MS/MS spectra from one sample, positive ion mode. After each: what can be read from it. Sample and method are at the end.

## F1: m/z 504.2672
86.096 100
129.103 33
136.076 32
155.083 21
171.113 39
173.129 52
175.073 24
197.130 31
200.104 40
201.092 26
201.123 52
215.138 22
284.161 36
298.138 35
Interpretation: Small ions: 129.103 C6H13N2O+, 86.096 C5H12N+. Possible markers: 86.096 (leucine or isoleucine immonium). RT = 3.5 min

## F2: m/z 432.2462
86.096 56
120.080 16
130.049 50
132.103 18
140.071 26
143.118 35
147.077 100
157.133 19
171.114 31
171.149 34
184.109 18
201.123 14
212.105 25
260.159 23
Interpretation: Ion formula probably C18H34N5O7+. Confidence 0.66. RT = 3.2 min.
Candidates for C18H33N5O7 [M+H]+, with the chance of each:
CC(C)CC(NC(=O)C(C)NC(=O)C(NC(=O)C(N)CCC(N)=O)C(C)O)C(=O)O (in silico), p=0.05
Ala-Leu-Thr-Gln, CC(C)CC(NC(=O)C(C)N)C(=O)NC(C(=O)NC(CCC(N)=O)C(=O)O)C(C)O, p=0.03
CCC(C)C(NC(=O)C(C)NC(=O)C(NC(=O)C(N)CCC(N)=O)C(C)O)C(=O)O (in silico), p=0.03
none of these, p=0.89
Peaks:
260.159 C11H22N3O4+
201.123 C9H17N2O3+
171.149 C9H19N2O+
157.133 C8H17N2O+
147.077 C5H11N2O3+
143.118 C7H15N2O+
140.071 C7H10NO2+
130.049 C5H8NO3+
86.096 C5H12N+

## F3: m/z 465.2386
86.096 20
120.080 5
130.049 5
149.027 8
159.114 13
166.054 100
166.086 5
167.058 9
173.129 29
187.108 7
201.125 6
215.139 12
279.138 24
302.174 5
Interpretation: Small ions: 86.096 C5H12N+. Possible markers: 86.096 (leucine or isoleucine immonium). RT = 3.3 min

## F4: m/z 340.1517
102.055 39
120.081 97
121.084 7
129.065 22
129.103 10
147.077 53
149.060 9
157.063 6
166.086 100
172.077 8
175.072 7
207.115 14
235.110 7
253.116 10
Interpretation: Tentatively Ser-Ser-Phe, NC(CO)C(=O)NC(CO)C(=O)NC(Cc1ccccc1)C(=O)O or a related isomer (C15H21N3O6, [M+H]+). Class: Polypeptides. Confidence 0.58. RT = 2.9 min.
Candidates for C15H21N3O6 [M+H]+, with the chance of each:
Ser-Ser-Phe, NC(CO)C(=O)NC(CO)C(=O)NC(Cc1ccccc1)C(=O)O, p=0.58
none of these, p=0.42
Peaks:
253.116 C12H17N2O4+
175.072 C6H11N2O4+
172.077 C11H10NO+
166.086 C9H12NO2+
149.060 C9H9O2+
147.077 C5H11N2O3+
129.103 C6H13N2O+
129.065 C5H9N2O2+
102.055 C4H8NO2+

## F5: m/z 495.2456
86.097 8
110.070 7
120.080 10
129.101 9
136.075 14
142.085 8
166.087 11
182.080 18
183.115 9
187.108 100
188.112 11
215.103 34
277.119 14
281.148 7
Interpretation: Ion formula probably C23H35N4O8+. A better scan would help confirm this. Confidence 0.60. RT = 3.6 min.
Peaks:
281.148 C14H21N2O4+
277.119 C14H17N2O4+
215.103 C9H15N2O4+
187.108 C8H15N2O3+
182.080 C9H12NO3+
166.087 C9H12NO2+
136.075 C8H10NO+
129.101 C6H13N2O+
110.070 C5H8N3+
86.097 C5H12N+

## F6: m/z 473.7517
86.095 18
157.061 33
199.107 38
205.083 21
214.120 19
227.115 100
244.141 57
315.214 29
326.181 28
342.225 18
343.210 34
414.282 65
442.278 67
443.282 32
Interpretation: Small ions: 157.061 C6H9N2O3+. RT = 3.3 min

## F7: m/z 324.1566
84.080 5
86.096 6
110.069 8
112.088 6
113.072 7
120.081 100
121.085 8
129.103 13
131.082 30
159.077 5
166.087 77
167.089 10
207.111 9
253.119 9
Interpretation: Likely Ala-Ser-Phe, CC(N)C(=O)NC(CO)C(=O)NC(Cc1ccccc1)C(=O)O or a close isomer (C15H21N3O5, [M+H]+). Confidence 0.75. RT = 3.2 min.
Candidates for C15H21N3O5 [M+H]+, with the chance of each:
Ala-Ser-Phe, CC(N)C(=O)NC(CO)C(=O)NC(Cc1ccccc1)C(=O)O, p=0.75
none of these, p=0.25
Peaks:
253.119 C12H17N2O4+
166.087 C9H12NO2+
131.082 C5H11N2O2+
129.103 C6H13N2O+
113.072 C5H9N2O+
112.088 C5H10N3+
86.096 C5H12N+
84.080 C5H10N+

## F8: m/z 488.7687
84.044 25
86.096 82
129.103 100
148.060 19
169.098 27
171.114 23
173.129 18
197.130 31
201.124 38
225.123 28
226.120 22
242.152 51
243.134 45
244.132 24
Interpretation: Small ions: 129.103 C6H13N2O+, 86.096 C5H12N+, 84.044 C4H6NO+. Possible markers: 86.096 (leucine or isoleucine immonium), 84.044 (glutamate or glutamine fragment). RT = 3.4 min

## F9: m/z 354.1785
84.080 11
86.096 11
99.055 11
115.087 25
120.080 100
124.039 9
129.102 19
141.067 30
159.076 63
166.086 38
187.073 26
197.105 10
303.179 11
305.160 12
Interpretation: Small ions: 115.087 C5H11N2O+, 99.055 C4H7N2O+, 86.096 C5H12N+, 84.080 C5H10N+. Formula candidates: C15H24N5O5+ 0.15. RT = 3.4 min

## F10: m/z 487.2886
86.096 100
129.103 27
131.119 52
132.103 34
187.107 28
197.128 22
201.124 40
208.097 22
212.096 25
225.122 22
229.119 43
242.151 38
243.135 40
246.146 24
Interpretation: Small ions: 132.103 C6H14NO2+, 131.119 C6H15N2O+, 129.103 C6H13N2O+, 86.096 C5H12N+. Possible markers: 86.096 (leucine or isoleucine immonium). RT = 3.6 min

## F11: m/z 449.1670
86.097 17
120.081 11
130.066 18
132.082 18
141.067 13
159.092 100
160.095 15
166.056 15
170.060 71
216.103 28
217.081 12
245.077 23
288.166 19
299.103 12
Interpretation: Tentatively NC(Cc1c[nH]c2ccccc12)C(=O)NC(CCC(=O)O)C(=O)NC(CC(=O)O)C(=O)O or a related isomer (C20H24N4O8, [M+H]+). Class: Polypeptides. Confidence 0.66. RT = 3.2 min.
Candidates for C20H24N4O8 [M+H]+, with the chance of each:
NC(Cc1c[nH]c2ccccc12)C(=O)NC(CCC(=O)O)C(=O)NC(CC(=O)O)C(=O)O, p=0.66
none of these, p=0.34
Peaks:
299.103 C16H15N2O4+
245.077 C9H13N2O6+
217.081 C8H13N2O5+
216.103 C13H14NO2+
170.060 C11H8NO+
159.092 C10H11N2+
132.082 C9H10N+
130.066 C9H8N+
86.097 C5H12N+

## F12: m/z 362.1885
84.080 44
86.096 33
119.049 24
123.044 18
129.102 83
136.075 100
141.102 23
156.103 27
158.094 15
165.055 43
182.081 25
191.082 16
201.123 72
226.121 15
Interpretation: Small ions: 156.103 C8H14NO2+, 123.044 C7H7O2+, 86.096 C5H12N+, 84.080 C5H10N+. Possible markers: 86.096 (leucine or isoleucine immonium), 84.080 (lysine or pipecolate immonium). RT = 3.4 min

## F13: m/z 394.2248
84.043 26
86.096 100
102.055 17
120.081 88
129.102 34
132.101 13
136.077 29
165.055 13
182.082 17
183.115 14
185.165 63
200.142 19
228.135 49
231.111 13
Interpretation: Small ions: 136.077 C8H10NO+, 102.055 C4H8NO2+, 86.096 C5H12N+. Possible markers: 136.077 (tyrosine immonium), 86.096 (leucine or isoleucine immonium). RT = 3.6 min

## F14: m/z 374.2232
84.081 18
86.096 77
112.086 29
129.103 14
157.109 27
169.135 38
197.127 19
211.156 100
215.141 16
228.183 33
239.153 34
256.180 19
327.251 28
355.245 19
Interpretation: Small ions: 129.103 C6H13N2O+, 86.096 C5H12N+, 84.081 C5H10N+. Possible markers: 86.096 (leucine or isoleucine immonium), 84.081 (lysine or pipecolate immonium). RT = 3.4 min

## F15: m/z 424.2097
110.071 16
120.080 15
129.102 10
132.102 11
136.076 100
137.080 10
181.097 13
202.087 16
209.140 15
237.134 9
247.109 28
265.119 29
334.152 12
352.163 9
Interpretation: Tentatively Glu-Tyr-Leu, CC(C)CC(NC(=O)C(Cc1ccc(O)cc1)NC(=O)C(N)CCC(=O)O)C(=O)O or a related isomer (C20H29N3O7, [M+H]+). Confidence 0.52. RT = 3.7 min.
Candidates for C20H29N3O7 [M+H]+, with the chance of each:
Glu-Tyr-Ile, CCC(C)C(NC(=O)C(Cc1ccc(O)cc1)NC(=O)C(N)CCC(=O)O)C(=O)O, p=0.06
Glu-Tyr-Leu, CC(C)CC(NC(=O)C(Cc1ccc(O)cc1)NC(=O)C(N)CCC(=O)O)C(=O)O, p=0.05
none of these, p=0.89
Peaks:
334.152 C17H22N2O5+•
265.119 C13H17N2O4+
247.109 C13H15N2O3+
237.134 C10H21O6+
209.140 C12H19NO2+•
202.087 C12H12NO2+
181.097 C9H13N2O2+
136.076 C8H10NO+
132.102 C6H14NO2+
129.102 C6H13N2O+
110.071 C5H8N3+

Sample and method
Sample origin: Kyphosus vaigiensis
Acquired on: maXis
Preparation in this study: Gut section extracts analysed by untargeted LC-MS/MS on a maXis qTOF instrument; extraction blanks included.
Setting: farmed
Material: stomach
Treatment: Gracilaria diet
Study: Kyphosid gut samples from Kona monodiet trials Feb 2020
Keywords: fish, seaweed, digestion, metabolomics
